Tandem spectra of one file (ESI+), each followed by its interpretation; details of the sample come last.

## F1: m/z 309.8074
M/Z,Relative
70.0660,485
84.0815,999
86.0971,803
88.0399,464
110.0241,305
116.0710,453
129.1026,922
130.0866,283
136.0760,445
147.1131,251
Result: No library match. No confident formula. By mass alone: 88.0399 C3H6NO2+, 86.0971 C5H12N+, 84.0815 C5H10N+, 70.0660 C4H8N+. Observed at 7.1 min.

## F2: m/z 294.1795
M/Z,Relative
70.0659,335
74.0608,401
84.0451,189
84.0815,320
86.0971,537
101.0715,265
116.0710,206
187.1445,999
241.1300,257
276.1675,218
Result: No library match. No confident formula. By mass alone: 116.0710 C5H10NO2+, 101.0715 C4H9N2O+, 86.0971 C5H12N+, 84.0815 C5H10N+, 84.0451 C4H6NO+, 74.0608 C3H8NO+, 70.0659 C4H8N+. Observed at 7.1 min.

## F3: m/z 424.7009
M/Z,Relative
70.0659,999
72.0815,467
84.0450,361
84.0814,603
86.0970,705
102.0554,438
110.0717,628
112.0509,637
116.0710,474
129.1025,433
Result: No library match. No confident formula. By mass alone: 116.0710 C5H10NO2+, 112.0509 C4H6N3O+, 110.0717 C5H8N3+, 102.0554 C4H8NO2+, 86.0970 C5H12N+, 84.0814 C5H10N+, 84.0450 C4H6NO+, 72.0815 C4H10N+, 70.0659 C4H8N+. Observed at 7.1 min.

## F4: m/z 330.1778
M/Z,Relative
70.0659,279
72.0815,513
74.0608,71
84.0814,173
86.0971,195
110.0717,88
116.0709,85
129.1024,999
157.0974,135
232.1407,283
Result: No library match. Tentative formulas, best first: C13H24N5O5+ 0.22. By mass alone: 116.0709 C5H10NO2+, 110.0717 C5H8N3+, 86.0971 C5H12N+, 84.0814 C5H10N+, 74.0608 C3H8NO+, 72.0815 C4H10N+, 70.0659 C4H8N+. Observed at 7.2 min.

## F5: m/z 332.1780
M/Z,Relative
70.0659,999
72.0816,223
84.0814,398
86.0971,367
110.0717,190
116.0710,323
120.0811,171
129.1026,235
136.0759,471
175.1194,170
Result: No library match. No confident formula. By mass alone: 120.0811 C8H10N+, 116.0710 C5H10NO2+, 110.0717 C5H8N3+, 86.0971 C5H12N+, 84.0814 C5H10N+, 72.0816 C4H10N+, 70.0659 C4H8N+. Observed at 7.3 min.

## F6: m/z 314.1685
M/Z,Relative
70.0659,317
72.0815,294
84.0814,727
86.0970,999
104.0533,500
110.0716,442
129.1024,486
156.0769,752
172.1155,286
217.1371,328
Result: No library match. No confident formula. By mass alone: 110.0716 C5H8N3+, 86.0970 C5H12N+, 84.0814 C5H10N+, 72.0815 C4H10N+, 70.0659 C4H8N+. Observed at 7.3 min.

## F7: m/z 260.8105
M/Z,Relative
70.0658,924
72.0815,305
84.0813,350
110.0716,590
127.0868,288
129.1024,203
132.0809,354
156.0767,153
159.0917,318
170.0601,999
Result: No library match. No confident formula. Observed at 7.3 min.

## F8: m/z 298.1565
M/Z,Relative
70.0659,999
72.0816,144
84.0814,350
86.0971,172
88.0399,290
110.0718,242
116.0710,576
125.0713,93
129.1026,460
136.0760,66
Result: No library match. No confident formula. By mass alone: 125.0713 C6H9N2O+, 116.0710 C5H10NO2+, 110.0718 C5H8N3+, 88.0399 C3H6NO2+, 86.0971 C5H12N+, 84.0814 C5H10N+, 72.0816 C4H10N+, 70.0659 C4H8N+. Observed at 7.3 min.

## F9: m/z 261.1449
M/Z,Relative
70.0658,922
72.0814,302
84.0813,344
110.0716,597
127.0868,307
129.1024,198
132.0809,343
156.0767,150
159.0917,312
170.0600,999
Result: Best ion formula, uncertain: C11H21N2O5+. A better scan would help confirm this. Observed at 7.3 min.
Structure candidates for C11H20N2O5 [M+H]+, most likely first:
- 0.31 Glu-Leu, CC(C)CC(NC(=O)C(N)CCC(=O)O)C(=O)O
- 0.03 glutamylisoleucine, CCC(C)C(NC(=O)C(N)CCC(=O)O)C(=O)O
- 0.66 other
Peak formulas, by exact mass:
- 159.0917: C10H11N2+ loss of CH10O5
- 132.0809: C9H10N+ loss of C2H11NO5
- 129.1024: C6H13N2O+ loss of C5H8O4
- 127.0868: C6H11N2O+ loss of C5H10O4
- 84.0813: C5H10N+ loss of C6H11NO5
- 72.0814: C4H10N+ loss of C7H11NO5
- 70.0658: C4H8N+ loss of C7H13NO5

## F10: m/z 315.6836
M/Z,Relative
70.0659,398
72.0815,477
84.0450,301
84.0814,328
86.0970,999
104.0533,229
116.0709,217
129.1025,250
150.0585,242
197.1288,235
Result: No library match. No confident formula. By mass alone: 86.0970 C5H12N+, 84.0814 C5H10N+, 84.0450 C4H6NO+, 72.0815 C4H10N+, 70.0659 C4H8N+. Observed at 7.4 min.

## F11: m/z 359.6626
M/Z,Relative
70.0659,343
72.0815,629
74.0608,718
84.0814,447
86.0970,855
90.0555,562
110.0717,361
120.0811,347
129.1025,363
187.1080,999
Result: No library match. No confident formula. By mass alone: 120.0811 C8H10N+, 110.0717 C5H8N3+, 90.0555 C3H8NO2+, 86.0970 C5H12N+, 84.0814 C5H10N+, 74.0608 C3H8NO+, 72.0815 C4H10N+, 70.0659 C4H8N+. Observed at 7.4 min.

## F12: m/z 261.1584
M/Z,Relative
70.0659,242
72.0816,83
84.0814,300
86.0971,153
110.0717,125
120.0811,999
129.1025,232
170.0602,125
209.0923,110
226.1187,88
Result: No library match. No confident formula. By mass alone: 120.0811 C8H10N+, 110.0717 C5H8N3+, 86.0971 C5H12N+, 84.0814 C5H10N+, 72.0816 C4H10N+, 70.0659 C4H8N+. Observed at 7.4 min.

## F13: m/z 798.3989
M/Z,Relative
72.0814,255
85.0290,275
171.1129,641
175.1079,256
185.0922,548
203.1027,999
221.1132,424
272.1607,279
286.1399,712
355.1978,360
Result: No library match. No confident formula. By mass alone: 85.0290 C4H5O2+, 72.0814 C4H10N+. Observed at 7.5 min.

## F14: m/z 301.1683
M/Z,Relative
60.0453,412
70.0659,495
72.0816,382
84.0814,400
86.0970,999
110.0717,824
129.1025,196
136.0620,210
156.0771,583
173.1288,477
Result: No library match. No confident formula. By mass alone: 156.0771 C6H10N3O2+, 110.0717 C5H8N3+, 86.0970 C5H12N+, 84.0814 C5H10N+, 72.0816 C4H10N+, 70.0659 C4H8N+, 60.0453 C2H6NO+. Observed at 7.5 min.

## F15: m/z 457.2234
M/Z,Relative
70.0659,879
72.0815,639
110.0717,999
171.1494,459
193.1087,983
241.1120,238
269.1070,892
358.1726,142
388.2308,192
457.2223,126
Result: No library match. No confident formula. By mass alone: 110.0717 C5H8N3+, 72.0815 C4H10N+, 70.0659 C4H8N+. Observed at 7.6 min.

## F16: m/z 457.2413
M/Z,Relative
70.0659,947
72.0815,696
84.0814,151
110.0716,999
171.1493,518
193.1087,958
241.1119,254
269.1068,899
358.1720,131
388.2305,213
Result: Best ion formula, uncertain: C19H33N6O7+. This spectrum alone may not be enough to confirm it. Observed at 7.6 min.
Peak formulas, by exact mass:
- 358.1720: C14H24N5O6+ loss of C5H9NO
- 269.1068: C16H15NO3+•
- 241.1119: C15H15NO2+•
- 171.1493: C9H19N2O+
- 110.0716: C5H8N3+
- 84.0814: C5H10N+
- 72.0815: C4H10N+
- 70.0659: C4H8N+

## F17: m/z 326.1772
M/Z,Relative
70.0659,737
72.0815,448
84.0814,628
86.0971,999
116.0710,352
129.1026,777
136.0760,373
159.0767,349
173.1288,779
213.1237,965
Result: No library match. No confident formula. By mass alone: 116.0710 C5H10NO2+, 86.0971 C5H12N+, 84.0814 C5H10N+, 72.0815 C4H10N+, 70.0659 C4H8N+. Observed at 7.6 min.

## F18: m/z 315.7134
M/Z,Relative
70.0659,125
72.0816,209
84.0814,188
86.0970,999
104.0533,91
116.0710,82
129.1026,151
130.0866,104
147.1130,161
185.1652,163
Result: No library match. No confident formula. By mass alone: 86.0970 C5H12N+, 84.0814 C5H10N+, 72.0816 C4H10N+, 70.0659 C4H8N+. Observed at 7.7 min.

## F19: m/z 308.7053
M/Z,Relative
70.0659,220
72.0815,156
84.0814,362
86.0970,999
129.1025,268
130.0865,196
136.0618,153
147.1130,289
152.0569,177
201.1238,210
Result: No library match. No confident formula. By mass alone: 86.0970 C5H12N+, 84.0814 C5H10N+, 72.0815 C4H10N+, 70.0659 C4H8N+. Observed at 7.7 min.

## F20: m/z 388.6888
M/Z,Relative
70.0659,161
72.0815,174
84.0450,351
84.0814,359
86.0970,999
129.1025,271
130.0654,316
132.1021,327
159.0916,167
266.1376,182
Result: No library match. No confident formula. By mass alone: 159.0916 C10H11N2+, 130.0654 C9H8N+, 86.0970 C5H12N+, 84.0814 C5H10N+, 84.0450 C4H6NO+, 72.0815 C4H10N+, 70.0659 C4H8N+. Observed at 7.8 min.

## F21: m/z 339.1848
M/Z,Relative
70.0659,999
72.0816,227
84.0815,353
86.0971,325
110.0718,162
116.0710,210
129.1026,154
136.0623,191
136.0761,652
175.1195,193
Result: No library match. Tentative formulas, best first: C16H27N4O2S+ 0.24. By mass alone: 136.0623 C5H6N5+, 116.0710 C5H10NO2+, 110.0718 C5H8N3+, 86.0971 C5H12N+, 84.0815 C5H10N+, 72.0816 C4H10N+, 70.0659 C4H8N+. Observed at 7.8 min.

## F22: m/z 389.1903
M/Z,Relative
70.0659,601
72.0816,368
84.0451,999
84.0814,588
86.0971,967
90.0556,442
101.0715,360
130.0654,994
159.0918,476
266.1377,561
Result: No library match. Tentative formulas, best first: C17H29N2O8+ 0.09. By mass alone: 159.0918 C10H11N2+, 130.0654 C9H8N+, 101.0715 C4H9N2O+, 90.0556 C3H8NO2+, 86.0971 C5H12N+, 84.0814 C5H10N+, 84.0451 C4H6NO+, 72.0816 C4H10N+, 70.0659 C4H8N+. Observed at 7.8 min.

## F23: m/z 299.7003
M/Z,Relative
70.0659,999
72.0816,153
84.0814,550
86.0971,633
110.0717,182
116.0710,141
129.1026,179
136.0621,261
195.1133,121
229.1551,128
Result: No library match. No confident formula. By mass alone: 86.0971 C5H12N+, 84.0814 C5H10N+, 72.0816 C4H10N+, 70.0659 C4H8N+. Observed at 7.8 min.

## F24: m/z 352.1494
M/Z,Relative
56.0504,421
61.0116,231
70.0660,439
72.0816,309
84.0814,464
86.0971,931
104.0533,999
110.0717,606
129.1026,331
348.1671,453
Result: Best ion formula, uncertain: C14H23N3NaO6+. This spectrum alone may not be enough to confirm it. Observed at 7.8 min.
Peak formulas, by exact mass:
- 129.1026: C6H13N2O+
- 110.0717: C5H8N3+
- 86.0971: C5H12N+
- 84.0814: C5H10N+
- 72.0816: C4H10N+
- 70.0660: C4H8N+
- 56.0504: C3H6N+

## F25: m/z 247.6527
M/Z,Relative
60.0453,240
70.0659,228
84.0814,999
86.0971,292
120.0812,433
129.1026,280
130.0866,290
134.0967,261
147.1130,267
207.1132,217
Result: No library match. No confident formula. Observed at 7.8 min.

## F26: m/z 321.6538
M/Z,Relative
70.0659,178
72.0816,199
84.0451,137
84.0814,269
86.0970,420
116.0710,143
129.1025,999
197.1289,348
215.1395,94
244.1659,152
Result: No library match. No confident formula. By mass alone: 116.0710 C5H10NO2+, 86.0970 C5H12N+, 84.0814 C5H10N+, 84.0451 C4H6NO+, 72.0816 C4H10N+, 70.0659 C4H8N+. Observed at 7.9 min.

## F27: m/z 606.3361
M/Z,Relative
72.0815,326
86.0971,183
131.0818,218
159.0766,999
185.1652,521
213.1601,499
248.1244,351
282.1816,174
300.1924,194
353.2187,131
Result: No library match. No confident formula. By mass alone: 159.0766 C6H11N2O3+, 131.0818 C5H11N2O2+, 86.0971 C5H12N+, 72.0815 C4H10N+. Observed at 7.9 min.

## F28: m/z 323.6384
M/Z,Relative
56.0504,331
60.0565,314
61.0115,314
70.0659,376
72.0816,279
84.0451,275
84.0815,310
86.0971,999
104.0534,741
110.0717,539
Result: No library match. No confident formula. By mass alone: 110.0717 C5H8N3+, 86.0971 C5H12N+, 84.0815 C5H10N+, 84.0451 C4H6NO+, 72.0816 C4H10N+, 70.0659 C4H8N+, 56.0504 C3H6N+. Observed at 7.9 min.

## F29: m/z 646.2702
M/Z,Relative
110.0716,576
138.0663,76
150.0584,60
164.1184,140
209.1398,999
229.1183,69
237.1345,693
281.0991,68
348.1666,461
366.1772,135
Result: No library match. No confident formula. By mass alone: 164.1184 C9H14N3+, 138.0663 C6H8N3O+, 110.0716 C5H8N3+. Observed at 7.9 min.

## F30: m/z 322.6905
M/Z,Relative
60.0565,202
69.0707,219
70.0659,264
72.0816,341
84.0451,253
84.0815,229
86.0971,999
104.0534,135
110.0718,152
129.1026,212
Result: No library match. No confident formula. By mass alone: 110.0718 C5H8N3+, 86.0971 C5H12N+, 84.0815 C5H10N+, 84.0451 C4H6NO+, 72.0816 C4H10N+, 70.0659 C4H8N+, 69.0707 C5H9+. Observed at 7.9 min.

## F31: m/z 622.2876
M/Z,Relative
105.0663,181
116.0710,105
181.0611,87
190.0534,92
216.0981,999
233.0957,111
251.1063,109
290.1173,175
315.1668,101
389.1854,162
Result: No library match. No confident formula. By mass alone: 116.0710 C5H10NO2+, 105.0663 C3H9N2O2+. Observed at 8.0 min.

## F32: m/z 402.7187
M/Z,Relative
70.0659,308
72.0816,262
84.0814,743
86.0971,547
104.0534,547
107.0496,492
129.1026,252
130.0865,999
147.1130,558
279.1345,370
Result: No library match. No confident formula. By mass alone: 147.1130 C6H15N2O2+, 107.0496 C7H7O+, 86.0971 C5H12N+, 84.0814 C5H10N+, 72.0816 C4H10N+, 70.0659 C4H8N+. Observed at 8.0 min.

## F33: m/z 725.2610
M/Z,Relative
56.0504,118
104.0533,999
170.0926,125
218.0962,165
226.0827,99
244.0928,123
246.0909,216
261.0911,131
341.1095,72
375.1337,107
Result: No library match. No confident formula. By mass alone: 170.0926 C7H12N3O2+, 56.0504 C3H6N+. Observed at 8.0 min.

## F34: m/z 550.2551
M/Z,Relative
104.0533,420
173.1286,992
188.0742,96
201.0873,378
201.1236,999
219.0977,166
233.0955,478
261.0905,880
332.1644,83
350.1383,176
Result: Likely formula C22H39N5O9S ([M+H]+, ion C22H40N5O9S+). Observed at 8.0 min.
Structure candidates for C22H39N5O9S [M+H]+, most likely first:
- 0.11 CSCCC(NC(=O)C(CC(C)C)NC(=O)C(N)CO)C(=O)NC(CCC(=O)O)C(=O)NC(C)C(=O)O (in silico)
- 0.89 other
Peak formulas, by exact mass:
- 350.1383: C13H24N3O6S+
- 332.1644: C14H26N3O4S+
- 219.0977: C8H15N2O5+
- 201.1236: C9H17N2O3+
- 201.0873: C8H13N2O4+
- 188.0742: C8H14NO2S+
- 173.1286: C8H17N2O2+
- 104.0533: C4H10NS+

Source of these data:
Organism or sample type: Mus musculus
Acquired on: Q-Exactive
Study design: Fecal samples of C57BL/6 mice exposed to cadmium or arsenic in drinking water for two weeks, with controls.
Time: 2 weeks exposure
Material: feces
Strain: C57BL/6
Method: nanoLC Q-Exactive positive DDA
Medium: drinking water
Data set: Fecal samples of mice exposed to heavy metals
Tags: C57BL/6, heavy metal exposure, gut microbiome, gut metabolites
